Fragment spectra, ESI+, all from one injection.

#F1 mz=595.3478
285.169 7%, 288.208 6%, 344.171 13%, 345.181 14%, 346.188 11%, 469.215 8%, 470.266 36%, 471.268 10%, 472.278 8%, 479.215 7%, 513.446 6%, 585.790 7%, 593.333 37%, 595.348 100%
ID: Tentative composition C33H45N4O6+. The selected precursor is its M+2 isotope peak. Confidence 0.52. Observed at 3.1 min.

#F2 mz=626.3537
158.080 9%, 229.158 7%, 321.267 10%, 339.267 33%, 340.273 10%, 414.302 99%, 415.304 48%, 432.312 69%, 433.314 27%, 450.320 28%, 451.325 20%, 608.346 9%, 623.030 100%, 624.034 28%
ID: Ion C32H52NO11+, likely [M+H]+ of C32H51NO11; structure open. Confidence 0.74. Observed at 3.4 min.
Peak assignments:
158.080 C7H12NO3+
229.158 C16H21O+
339.267 C24H35O+
414.302 C26H40NO3+
432.312 C26H42NO4+
450.320 C26H44NO5+
608.346 C32H50NO10+
Ranked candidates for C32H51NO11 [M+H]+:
Glycochenodeoxycholic acid 3-glucuronide, CC(CCC(=O)NCC(=O)O)C1CCC2C3C(O)CC4CC(OC5OC(C(=O)O)C(O)C(O)C5O)CCC4(C)C3CCC12C: 0.38
CC(CCC(=O)NCC(=O)O)C1CCC2C3CCC4CC(OC5OC(C(=O)O)C(O)C(O)C5O)CCC4(C)C3CC(O)C12C (in silico): 0.05
none of these: 0.57

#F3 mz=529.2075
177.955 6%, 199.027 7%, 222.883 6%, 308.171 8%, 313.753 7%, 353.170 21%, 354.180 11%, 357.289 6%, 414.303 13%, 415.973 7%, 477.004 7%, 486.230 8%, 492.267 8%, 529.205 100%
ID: Tentative composition C26H34NaO10+. This scan alone may not settle the call. Observed at 3.6 min.

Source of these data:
Source: Homo sapiens
Acquired on: maXis
Preparation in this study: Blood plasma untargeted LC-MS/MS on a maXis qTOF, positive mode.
Time: 300 min after dosing
Material: blood plasma
Clinical group: before antibiotics
Treatment: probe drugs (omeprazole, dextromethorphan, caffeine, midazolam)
Method: LC-MS/MS positive mode maXis
Title: INN - Drug Metabolism Blood
